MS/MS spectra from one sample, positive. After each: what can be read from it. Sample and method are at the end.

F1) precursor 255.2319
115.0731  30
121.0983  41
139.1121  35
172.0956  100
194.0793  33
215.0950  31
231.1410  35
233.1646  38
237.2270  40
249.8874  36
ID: Best ion formula, uncertain: C16H31O2+. Much of the strong signal is not assigned to this ion. It comes off at 7.4 min.

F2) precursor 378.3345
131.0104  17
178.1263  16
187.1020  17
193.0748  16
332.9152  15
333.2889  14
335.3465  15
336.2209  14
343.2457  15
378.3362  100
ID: Composition C22H45NNaO2+; not identified further. This ion alone may not settle the call. Much of the strong signal is not assigned to this ion. It comes off at 7.3 min.

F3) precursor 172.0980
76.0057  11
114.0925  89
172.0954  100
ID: Ion C8H14NO3+, likely [M+H]+ of C8H13NO3; structure open. This scan alone may not settle the call. It comes off at 7.1 min.
Fragment ions: 172.0954 precursor; 114.0925 C6H12NO+

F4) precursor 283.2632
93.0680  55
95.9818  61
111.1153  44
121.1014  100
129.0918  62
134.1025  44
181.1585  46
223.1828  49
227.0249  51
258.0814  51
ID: Composition C18H35O2+; not identified further. Much of the strong signal is not assigned to this ion. It comes off at 6.7 min.

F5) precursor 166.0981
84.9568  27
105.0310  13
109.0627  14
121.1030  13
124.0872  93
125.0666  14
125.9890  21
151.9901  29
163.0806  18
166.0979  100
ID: Best ion formula, uncertain: C8H12N3O+. This scan alone may not settle the call. It comes off at 6.1 min.

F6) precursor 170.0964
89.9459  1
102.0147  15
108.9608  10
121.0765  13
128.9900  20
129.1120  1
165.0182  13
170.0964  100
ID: Composition C12H12N+; not identified further. This scan alone may not settle the call. It comes off at 5.5 min.

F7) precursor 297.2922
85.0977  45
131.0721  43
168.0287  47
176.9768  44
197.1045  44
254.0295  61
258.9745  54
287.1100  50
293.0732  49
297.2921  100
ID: Best ion formula, uncertain: C18H37N2O+. This scan alone may not settle the call. Much of the strong signal is not assigned to this ion. It comes off at 5.7 min.

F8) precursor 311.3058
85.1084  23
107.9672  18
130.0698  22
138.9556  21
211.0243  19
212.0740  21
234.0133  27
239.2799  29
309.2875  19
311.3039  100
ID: Best ion formula, uncertain: C19H39N2O+. This scan alone may not settle the call. Much of the strong signal is not assigned to this ion. It comes off at 5.9 min.

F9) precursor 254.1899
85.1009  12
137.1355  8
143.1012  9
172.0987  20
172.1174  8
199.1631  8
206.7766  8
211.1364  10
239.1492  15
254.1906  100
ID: Formula: undetermined. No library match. It comes off at 7.4 min.

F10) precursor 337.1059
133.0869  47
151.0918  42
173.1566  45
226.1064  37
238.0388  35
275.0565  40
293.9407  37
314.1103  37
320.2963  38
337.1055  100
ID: Best ion formula, uncertain: C18H18NaO5+. This ion alone may not settle the call. Much of the strong signal is not assigned to this ion. It comes off at 5.6 min.

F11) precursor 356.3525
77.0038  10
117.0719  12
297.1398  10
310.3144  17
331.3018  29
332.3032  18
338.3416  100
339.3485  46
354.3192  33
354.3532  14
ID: Ion C22H46NO2+, likely [M+H]+ of C22H45NO2; structure open. It comes off at 7.3 min.
Fragment ions: 338.3416 C22H44NO+

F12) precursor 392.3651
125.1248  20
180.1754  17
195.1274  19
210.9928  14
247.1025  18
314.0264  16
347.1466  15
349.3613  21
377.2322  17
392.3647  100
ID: Mass differences fit HNCO to 349.3613. Formula: undetermined. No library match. It comes off at 6.2 min.

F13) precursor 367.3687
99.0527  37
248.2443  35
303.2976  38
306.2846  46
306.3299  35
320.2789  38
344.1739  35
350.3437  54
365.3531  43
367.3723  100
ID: Best ion formula, uncertain: C23H47N2O+. Much of the strong signal is not assigned to this ion. It comes off at 7.2 min.

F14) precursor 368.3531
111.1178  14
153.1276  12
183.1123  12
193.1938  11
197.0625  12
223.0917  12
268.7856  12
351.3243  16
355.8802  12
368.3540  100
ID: Best ion formula, uncertain: C23H46NO2+. It comes off at 6.2 min.

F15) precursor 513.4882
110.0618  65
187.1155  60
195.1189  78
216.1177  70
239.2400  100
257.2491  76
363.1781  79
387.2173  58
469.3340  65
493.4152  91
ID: Best ion formula, uncertain: C32H65O4+. Much of the strong signal is not assigned to this ion. It comes off at 7.9 min.

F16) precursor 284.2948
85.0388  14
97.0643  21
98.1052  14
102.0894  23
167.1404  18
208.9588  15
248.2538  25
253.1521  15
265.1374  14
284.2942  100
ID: Best ion formula, uncertain: C18H38NO+. This scan alone may not settle the call. It comes off at 8.0 min.

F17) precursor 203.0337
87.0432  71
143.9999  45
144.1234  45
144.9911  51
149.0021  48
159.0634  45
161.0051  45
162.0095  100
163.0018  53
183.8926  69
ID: Mass differences fit 3 H2O to 149.0021. Formula: undetermined. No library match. It comes off at 5.5 min.

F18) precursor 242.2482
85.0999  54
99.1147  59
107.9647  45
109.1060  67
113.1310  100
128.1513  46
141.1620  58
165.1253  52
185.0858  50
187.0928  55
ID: Composition C15H32NO+; not identified further. This scan alone may not settle the call. Much of the strong signal is not assigned to this ion. It comes off at 6.8 min.

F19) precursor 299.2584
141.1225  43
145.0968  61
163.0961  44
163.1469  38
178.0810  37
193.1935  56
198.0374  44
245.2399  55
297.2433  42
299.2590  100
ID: Best ion formula, uncertain: C18H35O3+. Much of the strong signal is not assigned to this ion. It comes off at 6.8 min.

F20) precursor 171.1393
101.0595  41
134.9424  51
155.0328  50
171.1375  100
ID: Best ion formula, uncertain: C10H19O2+. It comes off at 7.6 min.

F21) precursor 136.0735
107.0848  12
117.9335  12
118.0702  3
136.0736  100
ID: Best ion formula, uncertain: C6H11NNaO+. It comes off at 7.2 min.

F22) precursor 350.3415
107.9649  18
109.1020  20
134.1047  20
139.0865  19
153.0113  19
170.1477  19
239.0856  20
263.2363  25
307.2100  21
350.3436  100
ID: Small ions: 109.1020 C8H13+. Formula: undetermined. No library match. It comes off at 7.5 min.

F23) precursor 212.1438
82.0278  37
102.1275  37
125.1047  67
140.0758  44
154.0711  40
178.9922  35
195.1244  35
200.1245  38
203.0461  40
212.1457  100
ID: Best ion formula, uncertain: C15H18N+. This scan alone may not settle the call. Much of the strong signal is not assigned to this ion. It comes off at 6.8 min.

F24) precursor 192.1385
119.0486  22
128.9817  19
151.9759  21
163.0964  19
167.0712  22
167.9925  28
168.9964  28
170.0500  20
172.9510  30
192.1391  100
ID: Best ion formula, uncertain: C12H18NO+. This scan alone may not settle the call. Much of the strong signal is not assigned to this ion. It comes off at 5.7 min.

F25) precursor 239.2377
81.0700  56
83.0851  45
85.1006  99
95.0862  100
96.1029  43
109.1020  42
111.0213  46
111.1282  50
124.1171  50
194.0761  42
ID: Composition C16H31O+; not identified further. Much of the strong signal is not assigned to this ion. It comes off at 7.9 min.

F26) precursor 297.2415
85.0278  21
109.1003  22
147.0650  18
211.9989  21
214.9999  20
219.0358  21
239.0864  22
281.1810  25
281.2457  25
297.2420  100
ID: Composition C18H33O3+; not identified further. This scan alone may not settle the call. It comes off at 6.9 min.

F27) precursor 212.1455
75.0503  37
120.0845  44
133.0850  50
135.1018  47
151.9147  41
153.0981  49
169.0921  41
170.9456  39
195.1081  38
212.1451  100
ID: Best ion formula, uncertain: C15H18N+. This scan alone may not settle the call. Much of the strong signal is not assigned to this ion. It comes off at 8.0 min.

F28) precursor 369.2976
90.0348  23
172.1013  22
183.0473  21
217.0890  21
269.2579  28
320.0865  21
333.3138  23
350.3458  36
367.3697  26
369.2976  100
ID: Best ion formula, uncertain: C20H42NaO4+. This ion alone may not settle the call. Much of the strong signal is not assigned to this ion. It comes off at 7.6 min.

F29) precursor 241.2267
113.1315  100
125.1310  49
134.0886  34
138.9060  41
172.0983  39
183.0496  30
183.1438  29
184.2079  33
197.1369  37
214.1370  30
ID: Small ions: 113.1315 C8H17+. Formula: undetermined. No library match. It comes off at 7.5 min.

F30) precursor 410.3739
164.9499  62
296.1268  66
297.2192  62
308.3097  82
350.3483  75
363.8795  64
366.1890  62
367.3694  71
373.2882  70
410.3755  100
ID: Mass differences fit HNCO to 367.3694. Formula: undetermined. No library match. It comes off at 7.1 min.

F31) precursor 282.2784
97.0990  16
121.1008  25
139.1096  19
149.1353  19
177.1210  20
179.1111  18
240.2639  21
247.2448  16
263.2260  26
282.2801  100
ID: Composition C18H36NO+; not identified further. This scan alone may not settle the call. Much of the strong signal is not assigned to this ion. It comes off at 7.4 min.

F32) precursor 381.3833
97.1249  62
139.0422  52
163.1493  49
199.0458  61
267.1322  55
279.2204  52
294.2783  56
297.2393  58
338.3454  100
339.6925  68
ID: Small ions: 163.1493 C12H19+. Formula: undetermined. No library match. It comes off at 6.9 min.

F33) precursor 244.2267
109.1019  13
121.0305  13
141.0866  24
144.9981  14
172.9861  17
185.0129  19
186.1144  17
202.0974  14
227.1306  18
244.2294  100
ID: Best ion formula, uncertain: C14H30NO2+. This scan alone may not settle the call. Much of the strong signal is not assigned to this ion. It comes off at 5.5 min.

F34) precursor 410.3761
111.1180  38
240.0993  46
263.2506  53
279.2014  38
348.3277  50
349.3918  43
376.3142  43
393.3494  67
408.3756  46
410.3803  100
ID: Mass differences fit NH3 to 393.3494. Candidate ion formulas, none certain: C24H48N3O2+ (score 0.80, explains 41%). If right, neutral C24H47N3O2, [M+H]+. If C24H48N3O2+: peaks explained: 393.3494 C24H45N2O2+, 348.3277 C23H42NO+, 263.2506 C17H31N2+, 111.1180 C8H15+. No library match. It comes off at 6.6 min.

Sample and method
Organism or sample type: Pan troglodytes
Acquired on: maXis
Study design: Skin swabs from Hadza people and from chimpanzees, plus environmental items such as repellents, were profiled by untargeted LC-MS/MS. The design compares skin of different body sites and species against control blanks.
Preparation in this study: Skin swabs extracted; C18 reversed-phase LC-MS/MS, positive mode, maXis qTOF.
Method: C18 reversed-phase, positive mode, maXis
Material: skin swab
Title: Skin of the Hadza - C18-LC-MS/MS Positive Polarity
